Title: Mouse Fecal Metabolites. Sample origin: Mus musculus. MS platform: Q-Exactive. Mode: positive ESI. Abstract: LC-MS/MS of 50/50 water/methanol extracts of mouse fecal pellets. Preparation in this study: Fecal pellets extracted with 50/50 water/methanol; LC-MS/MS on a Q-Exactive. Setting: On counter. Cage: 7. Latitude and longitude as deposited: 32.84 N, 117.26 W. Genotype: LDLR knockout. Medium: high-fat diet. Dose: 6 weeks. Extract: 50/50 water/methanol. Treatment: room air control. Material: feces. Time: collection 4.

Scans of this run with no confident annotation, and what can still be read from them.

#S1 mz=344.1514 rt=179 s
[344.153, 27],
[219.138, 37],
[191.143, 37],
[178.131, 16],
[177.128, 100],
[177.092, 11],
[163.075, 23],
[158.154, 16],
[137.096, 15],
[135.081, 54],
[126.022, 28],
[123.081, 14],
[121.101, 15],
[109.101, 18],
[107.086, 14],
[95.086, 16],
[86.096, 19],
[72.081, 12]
C16H26NO5S+; most likely C16H25NO5S as [M+H]+. No structure assigned. Confidence 0.82.
Fragment ions: 72.081 = C4H10N+; 86.096 = C5H12N+; 95.086 = C7H11+; 107.086 = C8H11+; 109.101 = C8H13+; 121.101 = C9H13+; 123.081 = C8H11O+; 126.022 = C2H8NO3S+; 135.081 = C9H11O+; 137.096 = C9H13O+; 158.154 = C9H20NO+; 163.075 = C10H11O2+; 177.128 = C12H17O+; 191.143 = C13H19O+; 219.138 = C14H19O2+; 344.153 = precursor

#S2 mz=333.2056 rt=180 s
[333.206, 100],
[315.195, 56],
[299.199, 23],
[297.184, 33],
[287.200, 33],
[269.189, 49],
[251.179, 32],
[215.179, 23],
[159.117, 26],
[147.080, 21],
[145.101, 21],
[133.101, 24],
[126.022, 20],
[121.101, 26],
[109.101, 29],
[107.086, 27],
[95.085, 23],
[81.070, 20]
Precursor loses H2O to 315.195, 2 H2O to 297.184, CH2O2 to 287.200, CH2O2 + H2O to 269.189. By mass alone: 159.117 C12H15+, 145.101 C11H13+, 133.101 C10H13+, 121.101 C9H13+, 109.101 C8H13+, 107.086 C8H11+, 95.085 C7H11+, 81.070 C6H9+. Formula: undetermined. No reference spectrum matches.

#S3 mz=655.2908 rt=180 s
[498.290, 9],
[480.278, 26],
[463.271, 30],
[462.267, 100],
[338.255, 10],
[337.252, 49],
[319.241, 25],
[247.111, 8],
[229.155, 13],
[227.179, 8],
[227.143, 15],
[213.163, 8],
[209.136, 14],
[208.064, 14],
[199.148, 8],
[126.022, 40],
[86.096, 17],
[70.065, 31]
C28H51N2O11S2+; most likely C28H47NO11S2 as [M+NH4]+. No structure assigned. Likely class: Steroids and steroid derivatives. Confidence 0.75.
Fragment ions: 70.065 = C4H8N+; 86.096 = C5H12N+; 126.022 = C2H8NO3S+; 199.148 = C15H19+; 208.064 = C7H14NO4S+; 209.136 = C13H21S+; 213.163 = C16H21+; 227.143 = C16H19O+; 227.179 = C17H23+; 229.155 = C11H21N2O3+; 462.267 = C26H40NO4S+; 480.278 = C26H42NO5S+

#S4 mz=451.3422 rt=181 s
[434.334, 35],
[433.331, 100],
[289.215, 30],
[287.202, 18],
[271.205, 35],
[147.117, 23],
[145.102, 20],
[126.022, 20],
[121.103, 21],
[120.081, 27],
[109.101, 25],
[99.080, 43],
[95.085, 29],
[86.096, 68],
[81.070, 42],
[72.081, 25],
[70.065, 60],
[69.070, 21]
Precursor loses H2O to 433.331. Tentative formulas, best first: C28H43N4O+ 0.74. The first would be C28H42N4O as [M+H]+. If C28H43N4O+: fragments: 433.331 C28H41N4+, 271.205 C19H27O+, 147.117 C11H15+, 145.102 C11H13+, 120.081 C8H10N+, 109.101 C8H13+, 99.080 C6H11O+, 95.085 C7H11+, 86.096 C5H12N+, 81.070 C6H9+, 72.081 C4H10N+, 70.065 C4H8N+, 69.070 C5H9+. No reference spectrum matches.

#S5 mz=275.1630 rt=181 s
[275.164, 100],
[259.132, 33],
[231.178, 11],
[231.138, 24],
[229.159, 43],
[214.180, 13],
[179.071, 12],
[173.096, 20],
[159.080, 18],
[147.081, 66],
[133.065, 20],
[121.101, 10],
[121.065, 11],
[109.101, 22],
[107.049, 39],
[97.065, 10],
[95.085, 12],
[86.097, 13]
Precursor loses CH2O2 to 229.159. By mass alone: 121.101 C9H13+, 109.101 C8H13+, 95.085 C7H11+, 86.097 C5H12N+. Commonly read as 86.097 (leucine or isoleucine immonium), though other structures fit. Formula: undetermined. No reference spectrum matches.

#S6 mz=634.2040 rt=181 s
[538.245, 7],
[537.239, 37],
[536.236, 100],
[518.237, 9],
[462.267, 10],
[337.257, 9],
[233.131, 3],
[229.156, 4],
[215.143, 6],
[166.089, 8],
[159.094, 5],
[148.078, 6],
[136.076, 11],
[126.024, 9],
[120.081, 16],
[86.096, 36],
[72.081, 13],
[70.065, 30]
By mass alone: 136.076 C8H10NO+, 120.081 C8H10N+, 86.096 C5H12N+, 72.081 C4H10N+, 70.065 C4H8N+. Commonly read as 120.081 (phenylalanine immonium), 86.096 (leucine or isoleucine immonium), 70.065 (proline immonium), though other structures fit. Formula: undetermined. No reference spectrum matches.

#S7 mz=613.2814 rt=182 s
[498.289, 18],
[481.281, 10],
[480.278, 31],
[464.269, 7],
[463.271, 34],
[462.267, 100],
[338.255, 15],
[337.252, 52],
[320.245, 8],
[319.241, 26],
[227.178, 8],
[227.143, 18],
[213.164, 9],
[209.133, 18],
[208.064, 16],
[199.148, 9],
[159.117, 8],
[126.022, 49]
[M+NH4]+ of C26H45NO10S2; a weak lead is 3-Sulfocholyltaurine, CC(CCC(=O)NCCS(=O)(=O)O)C1CCC2C3C(O)CC4CC(OS(=O)(=O)O)CCC4(C)C3CC(O)C12C or something close to it. Likely class: Steroids and steroid derivatives. Confidence 0.52.
Fragment ions: 126.022 = C2H8NO3S+; 159.117 = C12H15+; 199.148 = C15H19+; 208.064 = C7H14NO4S+; 213.164 = C16H21+; 227.143 = C16H19O+; 227.178 = C17H23+; 464.269 = C22H42NO7S+; 480.278 = C22H42NO10+
Ranked candidates for C26H45NO10S2 [M+NH4]+: 3-Sulfocholyltaurine, CC(CCC(=O)NCCS(=O)(=O)O)C1CCC2C3C(O)CC4CC(OS(=O)(=O)O)CCC4(C)C3CC(O)C12C 0.28; CC(CCC(=O)NCCS(=O)(=O)O)C1CCC2C3C(OS(=O)(=O)O)CC4CC(O)CCC4(C)C3CC(O)C12C 0.14; CC(CCC(=O)NCCS(=O)(=O)O)C1CCC2C3C(O)CC4CC(O)CCC4(C)C3CC(OS(=O)(=O)O)C12C (in silico) 0.03; other 0.55

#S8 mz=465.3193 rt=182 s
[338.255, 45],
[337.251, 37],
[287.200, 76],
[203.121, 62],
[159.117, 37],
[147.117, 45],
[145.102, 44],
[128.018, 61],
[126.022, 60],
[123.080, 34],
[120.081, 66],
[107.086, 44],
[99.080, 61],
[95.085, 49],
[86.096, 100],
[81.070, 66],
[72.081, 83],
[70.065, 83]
By mass alone: 159.117 C12H15+, 147.117 C11H15+, 145.102 C11H13+, 120.081 C8H10N+, 107.086 C8H11+, 95.085 C7H11+, 86.096 C5H12N+, 81.070 C6H9+, 72.081 C4H10N+, 70.065 C4H8N+. Commonly read as 120.081 (phenylalanine immonium), 86.096 (leucine or isoleucine immonium), 70.065 (proline immonium), though other structures fit. Formula: undetermined. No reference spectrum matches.

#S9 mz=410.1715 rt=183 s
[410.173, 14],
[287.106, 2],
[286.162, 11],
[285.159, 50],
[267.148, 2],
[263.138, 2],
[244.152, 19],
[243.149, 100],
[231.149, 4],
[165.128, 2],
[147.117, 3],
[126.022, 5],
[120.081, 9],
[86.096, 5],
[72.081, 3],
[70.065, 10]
Ion formula probably C19H28N3O5S+. Confidence 0.58.
Fragment ions: 70.065 = C4H8N+; 86.096 = C5H12N+; 120.081 = C8H10N+; 126.022 = C2H8NO3S+; 231.149 = C14H19N2O+; 243.149 = C15H19N2O+; 285.159 = C17H21N2O2+; 410.173 = precursor

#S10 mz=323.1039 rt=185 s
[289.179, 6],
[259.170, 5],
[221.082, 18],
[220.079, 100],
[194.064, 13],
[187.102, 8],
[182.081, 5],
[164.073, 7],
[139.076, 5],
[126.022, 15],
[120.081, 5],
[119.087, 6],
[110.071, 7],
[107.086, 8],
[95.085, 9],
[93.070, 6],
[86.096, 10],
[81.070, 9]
Ion formula probably C18H15N2O4+. This spectrum alone may not be enough to confirm it. Some main peaks are unassigned, so the spectrum may be mixed.

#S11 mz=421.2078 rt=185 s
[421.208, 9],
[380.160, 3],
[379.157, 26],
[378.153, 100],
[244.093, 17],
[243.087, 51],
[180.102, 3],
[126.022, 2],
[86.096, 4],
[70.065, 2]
Tentative formulas, best first: C20H29N4O6+ 0.12. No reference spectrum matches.

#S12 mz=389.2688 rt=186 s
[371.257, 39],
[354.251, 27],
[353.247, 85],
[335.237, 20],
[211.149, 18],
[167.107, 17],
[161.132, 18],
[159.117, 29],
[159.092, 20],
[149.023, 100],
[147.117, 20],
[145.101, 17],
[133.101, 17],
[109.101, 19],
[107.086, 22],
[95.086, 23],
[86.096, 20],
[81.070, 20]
Precursor loses H2O to 371.257, 2 H2O to 353.247, 3 H2O to 335.237. By mass alone: 161.132 C12H17+, 159.117 C12H15+, 159.092 C10H11N2+, 147.117 C11H15+, 145.101 C11H13+, 133.101 C10H13+, 109.101 C8H13+, 107.086 C8H11+, 95.086 C7H11+, 86.096 C5H12N+, 81.070 C6H9+. Commonly read as 159.092 (tryptophan immonium), 86.096 (leucine or isoleucine immonium), though other structures fit. Formula: undetermined. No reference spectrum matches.

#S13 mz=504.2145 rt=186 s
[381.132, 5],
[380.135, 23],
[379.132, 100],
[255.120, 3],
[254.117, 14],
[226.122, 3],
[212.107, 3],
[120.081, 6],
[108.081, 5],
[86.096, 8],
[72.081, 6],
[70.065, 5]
By mass alone: 120.081 C8H10N+, 86.096 C5H12N+, 72.081 C4H10N+. Formula: undetermined. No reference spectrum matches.

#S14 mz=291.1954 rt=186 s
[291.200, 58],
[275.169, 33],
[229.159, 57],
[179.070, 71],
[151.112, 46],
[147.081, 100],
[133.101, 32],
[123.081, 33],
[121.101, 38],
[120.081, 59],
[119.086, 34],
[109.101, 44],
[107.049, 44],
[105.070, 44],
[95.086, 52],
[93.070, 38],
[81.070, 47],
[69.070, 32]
By mass alone: 133.101 C10H13+, 123.081 C8H11O+, 121.101 C9H13+, 119.086 C9H11+, 109.101 C8H13+, 105.070 C8H9+, 95.086 C7H11+, 93.070 C7H9+, 81.070 C6H9+, 69.070 C5H9+. Formula: undetermined. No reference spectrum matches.

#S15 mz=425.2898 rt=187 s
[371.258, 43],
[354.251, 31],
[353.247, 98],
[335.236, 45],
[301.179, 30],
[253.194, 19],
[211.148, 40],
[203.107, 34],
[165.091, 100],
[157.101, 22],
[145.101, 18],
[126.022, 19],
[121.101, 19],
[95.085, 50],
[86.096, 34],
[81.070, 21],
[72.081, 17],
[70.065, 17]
Precursor loses 3 H2O to 371.258. By mass alone: 157.101 C12H13+, 145.101 C11H13+, 121.101 C9H13+, 95.085 C7H11+, 86.096 C5H12N+, 81.070 C6H9+, 72.081 C4H10N+, 70.065 C4H8N+. Commonly read as 86.096 (leucine or isoleucine immonium), 70.065 (proline immonium), though other structures fit. Formula: undetermined. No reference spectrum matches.

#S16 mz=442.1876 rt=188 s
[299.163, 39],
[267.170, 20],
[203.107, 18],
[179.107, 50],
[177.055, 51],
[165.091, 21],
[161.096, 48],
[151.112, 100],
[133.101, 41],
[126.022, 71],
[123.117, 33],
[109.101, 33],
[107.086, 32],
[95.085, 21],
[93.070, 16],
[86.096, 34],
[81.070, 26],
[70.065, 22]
By mass alone: 133.101 C10H13+, 123.117 C9H15+, 109.101 C8H13+, 107.086 C8H11+, 95.085 C7H11+, 93.070 C7H9+, 86.096 C5H12N+, 81.070 C6H9+, 70.065 C4H8N+. Commonly read as 86.096 (leucine or isoleucine immonium), 70.065 (proline immonium), though other structures fit. Formula: undetermined. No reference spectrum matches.

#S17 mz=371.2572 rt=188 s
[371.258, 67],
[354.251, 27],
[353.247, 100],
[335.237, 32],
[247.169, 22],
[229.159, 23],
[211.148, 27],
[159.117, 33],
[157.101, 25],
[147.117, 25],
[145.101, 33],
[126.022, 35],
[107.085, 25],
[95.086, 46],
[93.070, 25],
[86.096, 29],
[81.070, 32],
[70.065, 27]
Precursor loses H2O to 353.247, 2 H2O to 335.237. By mass alone: 159.117 C12H15+, 157.101 C12H13+, 147.117 C11H15+, 145.101 C11H13+, 107.085 C8H11+, 95.086 C7H11+, 93.070 C7H9+, 86.096 C5H12N+, 81.070 C6H9+, 70.065 C4H8N+. Commonly read as 86.096 (leucine or isoleucine immonium), 70.065 (proline immonium), though other structures fit. Formula: undetermined. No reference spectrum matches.

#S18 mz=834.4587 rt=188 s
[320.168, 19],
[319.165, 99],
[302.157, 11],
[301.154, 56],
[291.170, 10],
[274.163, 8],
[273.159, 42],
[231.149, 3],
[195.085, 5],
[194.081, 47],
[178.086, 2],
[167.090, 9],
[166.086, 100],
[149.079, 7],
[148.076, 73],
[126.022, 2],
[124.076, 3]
Ion formula probably C40H64N7O12+. This ion alone may not settle the call. Confidence 0.64.
Fragment ions: 148.076 = C9H10NO+; 166.086 = C9H12NO2+; 194.081 = C10H12NO3+; 273.159 = C16H21N2O2+; 291.170 = C16H23N2O3+; 319.165 = C17H23N2O4+

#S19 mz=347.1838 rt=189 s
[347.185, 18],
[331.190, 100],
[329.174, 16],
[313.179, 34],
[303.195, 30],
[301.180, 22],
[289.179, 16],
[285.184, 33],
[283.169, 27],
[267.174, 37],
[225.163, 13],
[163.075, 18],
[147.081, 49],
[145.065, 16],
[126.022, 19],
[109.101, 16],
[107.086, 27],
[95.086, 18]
Ion formula C20H27O5+; adduct and structure open. Confidence 0.98.
Fragment ions: 95.086 = C7H11+; 107.086 = C8H11+; 109.101 = C8H13+; 145.065 = C10H9O+; 147.081 = C10H11O+; 163.075 = C10H11O2+; 225.163 = C17H21+; 267.174 = C19H23O+ (loss of CH4O4); 283.169 = C19H23O2+ (loss of CH2O2 + H2O); 285.184 = C19H25O2+ (loss of CH2O3); 289.179 = C18H25O3+ (loss of C2H2O2); 301.180 = C19H25O3+ (loss of CH2O2); 303.195 = C19H27O3+ (loss of CO2); 329.174 = C20H25O4+ (loss of H2O); 347.185 = precursor

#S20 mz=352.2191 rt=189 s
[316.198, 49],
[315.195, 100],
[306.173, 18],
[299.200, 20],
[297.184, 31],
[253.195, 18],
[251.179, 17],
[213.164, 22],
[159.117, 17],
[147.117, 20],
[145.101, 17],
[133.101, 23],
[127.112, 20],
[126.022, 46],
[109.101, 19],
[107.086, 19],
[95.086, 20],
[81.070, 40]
Probably not a sample metabolite as such: calcium adduct ion, CaC15H38NO3S+. Confidence 0.51.

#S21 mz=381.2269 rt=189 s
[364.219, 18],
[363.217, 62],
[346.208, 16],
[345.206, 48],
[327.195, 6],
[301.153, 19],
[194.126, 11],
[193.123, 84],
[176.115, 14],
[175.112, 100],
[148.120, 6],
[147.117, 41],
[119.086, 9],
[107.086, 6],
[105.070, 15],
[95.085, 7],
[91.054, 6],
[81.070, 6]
C21H33O6+; most likely C21H32O6 as [M+H]+. No structure assigned. Confidence 0.74.
Fragment ions: 81.070 = C6H9+; 91.054 = C7H7+; 95.085 = C7H11+; 105.070 = C8H9+; 107.086 = C8H11+; 119.086 = C9H11+; 147.117 = C11H15+; 175.112 = C12H15O+; 193.123 = C12H17O2+; 327.195 = C21H27O3+ (loss of 3 H2O); 345.206 = C21H29O4+ (loss of 2 H2O); 363.217 = C21H31O5+ (loss of H2O)

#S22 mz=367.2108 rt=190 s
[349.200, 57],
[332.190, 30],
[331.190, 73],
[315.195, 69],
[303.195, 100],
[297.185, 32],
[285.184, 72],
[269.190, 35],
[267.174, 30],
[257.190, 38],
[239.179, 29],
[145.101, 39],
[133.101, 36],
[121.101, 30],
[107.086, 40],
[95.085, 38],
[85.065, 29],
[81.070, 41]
Precursor loses H2O to 349.200, 2 H2O to 331.190, CH2O2 + H2O to 303.195. By mass alone: 145.101 C11H13+, 133.101 C10H13+, 121.101 C9H13+, 107.086 C8H11+, 95.085 C7H11+, 85.065 C5H9O+, 81.070 C6H9+. Formula: undetermined. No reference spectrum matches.

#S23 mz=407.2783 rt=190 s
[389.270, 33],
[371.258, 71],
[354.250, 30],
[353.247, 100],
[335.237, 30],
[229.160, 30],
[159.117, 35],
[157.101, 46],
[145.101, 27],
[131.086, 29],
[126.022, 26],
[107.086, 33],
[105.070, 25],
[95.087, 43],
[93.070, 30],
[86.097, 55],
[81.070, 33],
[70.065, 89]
Precursor loses 2 H2O to 371.258, 3 H2O to 353.247. By mass alone: 159.117 C12H15+, 157.101 C12H13+, 145.101 C11H13+, 131.086 C10H11+, 107.086 C8H11+, 105.070 C8H9+, 93.070 C7H9+, 86.097 C5H12N+, 81.070 C6H9+, 70.065 C4H8N+. Commonly read as 86.097 (leucine or isoleucine immonium), 70.065 (proline immonium), though other structures fit. Formula: undetermined. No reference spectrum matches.

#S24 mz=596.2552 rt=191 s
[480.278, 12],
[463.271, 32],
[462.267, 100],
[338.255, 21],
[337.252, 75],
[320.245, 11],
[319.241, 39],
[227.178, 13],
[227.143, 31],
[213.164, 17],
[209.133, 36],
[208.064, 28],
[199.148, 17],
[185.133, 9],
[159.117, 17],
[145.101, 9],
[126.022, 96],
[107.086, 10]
[M+H]+ of C26H45NO10S2; a weak lead is 3-Sulfocholyltaurine, CC(CCC(=O)NCCS(=O)(=O)O)C1CCC2C3C(O)CC4CC(OS(=O)(=O)O)CCC4(C)C3CC(O)C12C or something close to it. Likely class: Steroids and steroid derivatives. Confidence 0.52.
Fragment ions: 107.086 = C8H11+; 126.022 = C2H8NO3S+; 145.101 = C11H13+; 159.117 = C12H15+; 185.133 = C14H17+; 199.148 = C15H19+; 208.064 = C7H14NO4S+; 209.133 = C16H17+; 213.164 = C16H21+; 227.143 = C16H19O+; 227.178 = C17H23+; 319.241 = C24H31+; 337.252 = C24H33O+
Ranked candidates for C26H45NO10S2 [M+H]+: 3-Sulfocholyltaurine, CC(CCC(=O)NCCS(=O)(=O)O)C1CCC2C3C(O)CC4CC(OS(=O)(=O)O)CCC4(C)C3CC(O)C12C 0.40; CC(CCC(=O)NCCS(=O)(=O)O)C1CCC2C3C(OS(=O)(=O)O)CC4CC(O)CCC4(C)C3CC(O)C12C 0.13; CC(CCC(=O)NCCS(=O)(=O)O)C1CCC2C3C(OS(=O)(=O)O)C(O)C4CC(O)CCC4(C)C3CCC12C 0.06; other 0.41

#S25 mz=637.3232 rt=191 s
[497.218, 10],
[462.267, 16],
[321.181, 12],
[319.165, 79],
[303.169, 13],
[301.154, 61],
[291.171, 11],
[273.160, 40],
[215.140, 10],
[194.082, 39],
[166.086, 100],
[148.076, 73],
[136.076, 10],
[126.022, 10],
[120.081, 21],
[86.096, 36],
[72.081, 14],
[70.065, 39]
Ion formula probably C34H45N4O8+. Confidence 0.51.
Fragment ions: 70.065 = C4H8N+; 72.081 = C4H10N+; 86.096 = C5H12N+; 120.081 = C8H10N+; 136.076 = C8H10NO+; 148.076 = C9H10NO+; 166.086 = C9H12NO2+; 194.082 = C10H12NO3+; 215.140 = C10H19N2O3+; 273.160 = C16H21N2O2+; 291.171 = C16H23N2O3+; 301.154 = C17H21N2O3+; 303.169 = C17H23N2O3+; 319.165 = C17H23N2O4+; 321.181 = C17H25N2O4+; 497.218 = C28H33O8+
